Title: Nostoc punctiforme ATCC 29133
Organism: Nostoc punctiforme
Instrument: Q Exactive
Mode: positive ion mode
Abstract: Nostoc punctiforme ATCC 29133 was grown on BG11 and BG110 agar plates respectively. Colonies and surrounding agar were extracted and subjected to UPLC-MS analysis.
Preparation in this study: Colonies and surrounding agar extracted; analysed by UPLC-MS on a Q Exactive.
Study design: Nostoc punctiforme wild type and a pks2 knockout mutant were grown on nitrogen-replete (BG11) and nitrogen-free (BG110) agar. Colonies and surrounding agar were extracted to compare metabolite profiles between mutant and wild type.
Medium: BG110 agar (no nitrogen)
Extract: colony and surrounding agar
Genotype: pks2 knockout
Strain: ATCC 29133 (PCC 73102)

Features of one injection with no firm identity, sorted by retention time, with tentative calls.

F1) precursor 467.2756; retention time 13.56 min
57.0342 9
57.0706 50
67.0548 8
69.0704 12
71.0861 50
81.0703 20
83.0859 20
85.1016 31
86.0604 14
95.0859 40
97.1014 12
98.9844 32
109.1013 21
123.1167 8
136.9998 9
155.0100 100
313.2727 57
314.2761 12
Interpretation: Low-mass fragments fit 123.1167 C9H15+, 109.1013 C8H13+, 97.1014 C7H13+, 95.0859 C7H11+, 86.0604 C4H8NO+, 85.1016 C6H13+, 83.0859 C6H11+, 81.0703 C6H9+, 71.0861 C5H11+, 69.0704 C5H9+, 67.0548 C5H7+, 57.0706 C4H9+, 57.0342 C3H5O+.

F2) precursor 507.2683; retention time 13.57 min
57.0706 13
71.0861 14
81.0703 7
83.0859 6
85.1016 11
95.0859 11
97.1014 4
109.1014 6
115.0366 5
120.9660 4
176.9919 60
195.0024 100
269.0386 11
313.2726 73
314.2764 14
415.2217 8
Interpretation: Low-mass fragments fit 109.1014 C8H13+, 95.0859 C7H11+, 85.1016 C6H13+, 83.0859 C6H11+, 81.0703 C6H9+, 71.0861 C5H11+, 57.0706 C4H9+.

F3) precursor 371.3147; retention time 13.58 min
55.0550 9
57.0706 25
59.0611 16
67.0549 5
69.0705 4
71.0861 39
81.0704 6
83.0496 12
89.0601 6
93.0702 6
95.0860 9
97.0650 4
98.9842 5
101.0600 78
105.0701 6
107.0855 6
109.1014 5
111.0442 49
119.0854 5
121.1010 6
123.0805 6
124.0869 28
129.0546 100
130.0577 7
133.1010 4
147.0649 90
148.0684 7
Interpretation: Low-mass fragments fit 129.0546 C6H9O3+, 124.0869 C6H10N3+, 123.0805 C8H11O+, 121.1010 C9H13+, 119.0854 C9H11+, 111.0442 C6H7O2+, 109.1014 C8H13+, 107.0855 C8H11+, 105.0701 C8H9+, 101.0600 C5H9O2+, 95.0860 C7H11+, 93.0702 C7H9+, 89.0601 C4H9O2+, 83.0496 C5H7O+, 81.0704 C6H9+, 71.0861 C5H11+, 67.0549 C5H7+, 59.0611 C2H7N2+, 55.0550 C4H7+.

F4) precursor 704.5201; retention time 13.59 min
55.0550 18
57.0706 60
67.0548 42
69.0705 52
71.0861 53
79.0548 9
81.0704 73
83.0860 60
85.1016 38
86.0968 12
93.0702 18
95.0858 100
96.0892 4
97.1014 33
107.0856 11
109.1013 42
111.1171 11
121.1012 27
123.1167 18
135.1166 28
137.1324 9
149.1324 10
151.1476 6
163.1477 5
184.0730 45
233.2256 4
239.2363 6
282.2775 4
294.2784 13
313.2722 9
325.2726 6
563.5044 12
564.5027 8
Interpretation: Low-mass fragments fit 149.1324 C11H17+, 137.1324 C10H17+, 123.1167 C9H15+, 121.1012 C9H13+, 111.1171 C8H15+, 109.1013 C8H13+, 107.0856 C8H11+, 97.1014 C7H13+, 95.0858 C7H11+, 93.0702 C7H9+, 86.0968 C5H12N+, 85.1016 C6H13+, 83.0860 C6H11+, 81.0704 C6H9+, 79.0548 C6H7+, 71.0861 C5H11+, 69.0705 C5H9+, 67.0548 C5H7+, 57.0706 C4H9+, 55.0550 C4H7+.

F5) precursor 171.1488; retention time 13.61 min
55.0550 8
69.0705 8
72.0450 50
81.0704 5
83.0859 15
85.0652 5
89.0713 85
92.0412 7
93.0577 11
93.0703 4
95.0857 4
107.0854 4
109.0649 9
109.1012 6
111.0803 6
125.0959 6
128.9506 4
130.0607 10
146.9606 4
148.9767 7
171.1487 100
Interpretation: Low-mass fragments fit 109.1012 C8H13+, 89.0713 C3H9N2O+, 85.0652 C5H9O+, 83.0859 C6H11+, 81.0704 C6H9+, 72.0450 C3H6NO+, 69.0705 C5H9+.

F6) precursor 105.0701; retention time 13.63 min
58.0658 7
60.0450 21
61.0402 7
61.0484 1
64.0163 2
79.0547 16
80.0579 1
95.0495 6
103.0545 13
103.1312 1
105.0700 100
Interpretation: Low-mass fragments fit 103.0545 C8H7+, 79.0547 C6H7+.

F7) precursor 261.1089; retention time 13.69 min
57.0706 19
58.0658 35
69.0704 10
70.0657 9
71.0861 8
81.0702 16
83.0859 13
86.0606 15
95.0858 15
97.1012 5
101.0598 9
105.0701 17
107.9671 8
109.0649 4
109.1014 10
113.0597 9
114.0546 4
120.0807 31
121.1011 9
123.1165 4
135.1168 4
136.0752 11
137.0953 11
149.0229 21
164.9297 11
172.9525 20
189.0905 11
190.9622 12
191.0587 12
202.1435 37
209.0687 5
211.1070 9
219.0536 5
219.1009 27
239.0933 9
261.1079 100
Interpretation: Low-mass fragments fit 135.1168 C10H15+, 121.1011 C9H13+, 113.0597 C6H9O2+, 109.1014 C8H13+, 109.0649 C7H9O+, 105.0701 C8H9+, 101.0598 C5H9O2+, 97.1012 C7H13+, 95.0858 C7H11+, 86.0606 C4H8NO+, 83.0859 C6H11+, 81.0702 C6H9+, 71.0861 C5H11+, 70.0657 C4H8N+, 69.0704 C5H9+, 58.0658 C3H8N+. Commonly read as 70.0657 (proline immonium), though other structures fit.

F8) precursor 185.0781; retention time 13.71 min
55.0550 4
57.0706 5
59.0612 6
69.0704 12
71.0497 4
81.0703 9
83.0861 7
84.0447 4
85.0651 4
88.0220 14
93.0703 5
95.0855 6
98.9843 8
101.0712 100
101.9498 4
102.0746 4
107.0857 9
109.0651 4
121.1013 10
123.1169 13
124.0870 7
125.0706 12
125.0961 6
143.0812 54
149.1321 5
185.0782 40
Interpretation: Low-mass fragments fit 124.0870 C6H10N3+, 83.0861 C6H11+, 69.0704 C5H9+, 57.0706 C4H9+.

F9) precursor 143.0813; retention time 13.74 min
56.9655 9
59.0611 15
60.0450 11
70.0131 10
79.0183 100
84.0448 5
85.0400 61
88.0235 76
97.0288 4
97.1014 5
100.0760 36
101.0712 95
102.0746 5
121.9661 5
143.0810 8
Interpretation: Low-mass fragments fit 101.0712 C4H9N2O+, 100.0760 C5H10NO+, 85.0400 C3H5N2O+, 84.0448 C4H6NO+, 60.0450 C2H6NO+, 59.0611 C2H7N2+.

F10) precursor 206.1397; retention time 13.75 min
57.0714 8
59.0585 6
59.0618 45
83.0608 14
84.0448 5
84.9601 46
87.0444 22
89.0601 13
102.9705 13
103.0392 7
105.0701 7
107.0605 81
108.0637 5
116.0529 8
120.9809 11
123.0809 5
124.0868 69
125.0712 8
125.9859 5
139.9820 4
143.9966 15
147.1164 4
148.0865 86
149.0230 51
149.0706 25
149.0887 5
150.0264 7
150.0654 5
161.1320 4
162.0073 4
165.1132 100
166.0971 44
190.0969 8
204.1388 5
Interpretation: Low-mass fragments fit 124.0868 C6H10N3+, 107.0605 C6H7N2+, 103.0392 C4H7O3+, 89.0601 C4H9O2+, 87.0444 C4H7O2+, 83.0608 C4H7N2+.

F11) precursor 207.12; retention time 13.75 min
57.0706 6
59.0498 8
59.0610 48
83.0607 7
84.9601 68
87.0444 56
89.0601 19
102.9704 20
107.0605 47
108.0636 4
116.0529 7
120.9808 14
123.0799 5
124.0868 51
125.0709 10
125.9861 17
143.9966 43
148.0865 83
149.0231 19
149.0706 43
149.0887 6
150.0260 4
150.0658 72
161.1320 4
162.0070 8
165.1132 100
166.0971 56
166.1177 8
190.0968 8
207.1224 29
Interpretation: Low-mass fragments fit 125.0709 C6H9N2O+, 124.0868 C6H10N3+, 83.0607 C4H7N2+, 57.0706 C4H9+.

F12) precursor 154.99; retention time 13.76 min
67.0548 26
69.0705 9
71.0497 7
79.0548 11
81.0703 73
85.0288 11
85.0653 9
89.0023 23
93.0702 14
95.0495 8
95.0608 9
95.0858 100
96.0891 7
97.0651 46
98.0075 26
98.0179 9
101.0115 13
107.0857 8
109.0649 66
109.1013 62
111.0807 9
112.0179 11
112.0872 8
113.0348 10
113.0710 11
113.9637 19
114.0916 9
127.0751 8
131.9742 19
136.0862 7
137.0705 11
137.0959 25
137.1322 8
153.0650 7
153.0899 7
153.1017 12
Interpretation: Unknown.

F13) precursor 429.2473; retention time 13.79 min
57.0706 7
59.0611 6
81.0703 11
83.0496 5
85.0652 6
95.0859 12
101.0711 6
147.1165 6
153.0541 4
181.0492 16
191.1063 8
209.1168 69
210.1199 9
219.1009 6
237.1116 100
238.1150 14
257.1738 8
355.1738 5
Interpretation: Low-mass fragments fit 101.0711 C4H9N2O+, 95.0859 C7H11+, 85.0652 C5H9O+, 83.0496 C5H7O+, 81.0703 C6H9+, 59.0611 C2H7N2+, 57.0706 C4H9+.

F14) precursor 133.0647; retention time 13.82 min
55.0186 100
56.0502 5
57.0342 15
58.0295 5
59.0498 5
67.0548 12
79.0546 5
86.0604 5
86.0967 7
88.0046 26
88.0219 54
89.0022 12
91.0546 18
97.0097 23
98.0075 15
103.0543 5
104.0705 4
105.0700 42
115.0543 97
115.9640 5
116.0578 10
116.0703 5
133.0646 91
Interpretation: Low-mass fragments fit 115.0543 C9H7+, 105.0700 C8H9+, 91.0546 C7H7+, 86.0967 C5H12N+, 67.0548 C5H7+, 57.0342 C3H5O+, 55.0186 C3H3O+. Commonly read as 91.0546 (benzyl or tropylium), though other structures fit.

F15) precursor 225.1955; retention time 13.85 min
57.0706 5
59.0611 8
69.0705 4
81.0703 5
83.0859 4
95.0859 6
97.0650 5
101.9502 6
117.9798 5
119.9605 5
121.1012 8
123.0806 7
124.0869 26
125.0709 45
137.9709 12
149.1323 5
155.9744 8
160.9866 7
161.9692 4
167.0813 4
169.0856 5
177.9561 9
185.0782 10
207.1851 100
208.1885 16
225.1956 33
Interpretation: Low-mass fragments fit 125.0709 C6H9N2O+, 123.0806 C8H11O+, 121.1012 C9H13+, 95.0859 C7H11+, 81.0703 C6H9+, 59.0611 C2H7N2+.

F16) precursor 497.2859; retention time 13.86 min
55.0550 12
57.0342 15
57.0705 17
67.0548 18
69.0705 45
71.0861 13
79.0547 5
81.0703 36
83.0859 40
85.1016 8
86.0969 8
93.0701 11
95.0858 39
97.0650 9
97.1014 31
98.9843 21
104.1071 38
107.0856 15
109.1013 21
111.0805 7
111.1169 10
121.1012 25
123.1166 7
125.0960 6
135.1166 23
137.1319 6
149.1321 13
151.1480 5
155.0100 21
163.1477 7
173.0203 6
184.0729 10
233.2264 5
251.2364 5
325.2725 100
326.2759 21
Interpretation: Low-mass fragments fit 151.1480 C11H19+, 125.0960 C8H13O+, 121.1012 C9H13+, 111.1169 C8H15+, 111.0805 C7H11O+, 109.1013 C8H13+, 107.0856 C8H11+, 104.1071 C5H14NO+, 97.1014 C7H13+, 97.0650 C6H9O+, 95.0858 C7H11+, 93.0701 C7H9+, 86.0969 C5H12N+, 85.1016 C6H13+, 83.0859 C6H11+, 81.0703 C6H9+, 79.0547 C6H7+, 71.0861 C5H11+, 69.0705 C5H9+, 67.0548 C5H7+, 57.0705 C4H9+, 57.0342 C3H5O+, 55.0550 C4H7+. Commonly read as 104.1071 (choline), though other structures fit.
